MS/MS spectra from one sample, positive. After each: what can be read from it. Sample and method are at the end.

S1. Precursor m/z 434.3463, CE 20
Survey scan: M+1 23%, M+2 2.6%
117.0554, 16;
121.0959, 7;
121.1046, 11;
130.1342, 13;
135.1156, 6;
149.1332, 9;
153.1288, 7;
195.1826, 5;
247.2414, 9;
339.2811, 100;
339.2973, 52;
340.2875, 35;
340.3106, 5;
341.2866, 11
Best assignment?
Small ions: 149.1332 C11H17+, 130.1342 C6H16N3+, 117.0554 C5H9O3+. No formula scored well. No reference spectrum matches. RT = 2.6 min

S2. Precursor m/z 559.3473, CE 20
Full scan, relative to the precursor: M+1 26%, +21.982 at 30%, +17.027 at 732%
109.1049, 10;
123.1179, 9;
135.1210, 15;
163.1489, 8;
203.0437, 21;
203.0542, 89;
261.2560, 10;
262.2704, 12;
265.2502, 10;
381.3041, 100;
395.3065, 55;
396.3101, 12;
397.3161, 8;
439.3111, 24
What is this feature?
Ion formula C29H51O10+; adduct and structure open. This ion alone may not settle the call. RT = 2.7 min

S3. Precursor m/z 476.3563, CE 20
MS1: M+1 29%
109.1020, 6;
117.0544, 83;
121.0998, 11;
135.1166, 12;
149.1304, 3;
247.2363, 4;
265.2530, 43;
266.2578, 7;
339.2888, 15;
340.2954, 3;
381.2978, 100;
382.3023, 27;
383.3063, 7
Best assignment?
Small ions: 135.1166 C10H15+, 117.0544 C5H9O3+, 109.1020 C8H13+. No formula scored well. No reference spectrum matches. RT = 2.8 min

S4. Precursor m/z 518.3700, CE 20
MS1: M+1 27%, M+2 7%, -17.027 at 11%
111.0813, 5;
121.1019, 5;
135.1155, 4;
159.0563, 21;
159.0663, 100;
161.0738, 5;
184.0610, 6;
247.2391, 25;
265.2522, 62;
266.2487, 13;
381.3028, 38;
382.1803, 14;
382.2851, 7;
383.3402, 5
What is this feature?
Ion formula C27H52NO8+; adduct and structure open. A better scan would help confirm this. RT = 3.0 min

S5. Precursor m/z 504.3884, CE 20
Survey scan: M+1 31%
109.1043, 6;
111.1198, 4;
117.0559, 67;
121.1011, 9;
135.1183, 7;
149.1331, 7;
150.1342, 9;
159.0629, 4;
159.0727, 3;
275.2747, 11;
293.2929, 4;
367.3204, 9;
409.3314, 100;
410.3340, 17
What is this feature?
Small ions: 149.1331 C11H17+. No formula scored well. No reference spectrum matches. RT = 3.2 min

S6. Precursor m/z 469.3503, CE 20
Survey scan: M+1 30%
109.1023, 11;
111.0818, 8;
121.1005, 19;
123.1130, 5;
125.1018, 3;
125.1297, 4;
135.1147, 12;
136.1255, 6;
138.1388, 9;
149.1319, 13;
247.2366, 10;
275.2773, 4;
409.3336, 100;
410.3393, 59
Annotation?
Small ions: 149.1319 C11H17+. No formula scored well. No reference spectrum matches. RT = 3.2 min

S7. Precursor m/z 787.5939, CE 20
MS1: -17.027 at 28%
184.0732, 100 C5H15NO4P+;
185.0763, 21;
186.0779, 10;
262.2513, 8;
262.2635, 4;
280.2646, 7 C18H34NO+;
590.5431, 5;
608.5653, 33;
609.5632, 11 C42H73O2+;
626.5758, 37;
627.5721, 13;
785.5860, 10
Annotation?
Tentative composition C43H84N2O8P+. A better scan would help confirm this. RT = 4.4 min

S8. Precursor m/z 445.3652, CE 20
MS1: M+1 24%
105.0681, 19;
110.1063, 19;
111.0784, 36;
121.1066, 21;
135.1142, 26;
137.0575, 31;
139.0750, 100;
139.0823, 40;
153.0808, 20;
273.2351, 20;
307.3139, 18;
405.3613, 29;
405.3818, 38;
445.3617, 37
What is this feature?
No formula scored well. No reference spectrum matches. RT = 4.7 min

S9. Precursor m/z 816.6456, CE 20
184.0751, 100 C12H10NO+;
816.6440, 18 precursor
What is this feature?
Likely the lipid PC 38:1 (C46H90NO8P, [M+H]+). A better scan would help confirm this. RT = 5.5 min

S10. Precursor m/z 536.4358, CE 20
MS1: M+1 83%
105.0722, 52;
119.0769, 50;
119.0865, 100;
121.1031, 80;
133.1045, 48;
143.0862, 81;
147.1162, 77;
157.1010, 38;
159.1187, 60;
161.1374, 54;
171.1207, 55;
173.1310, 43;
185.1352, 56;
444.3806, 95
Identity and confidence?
Small ions: 157.1010 C12H13+, 147.1162 C11H15+, 143.0862 C11H11+. No formula scored well. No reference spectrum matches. RT = 7.6 min

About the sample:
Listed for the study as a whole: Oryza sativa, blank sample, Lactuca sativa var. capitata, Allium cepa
Acquired on: Waters Xevo G2 Q-Tof
This injection: organism: Sesamum indicum; tissue: leaf, stem; growth med: soil (promix and vermiculite)
Data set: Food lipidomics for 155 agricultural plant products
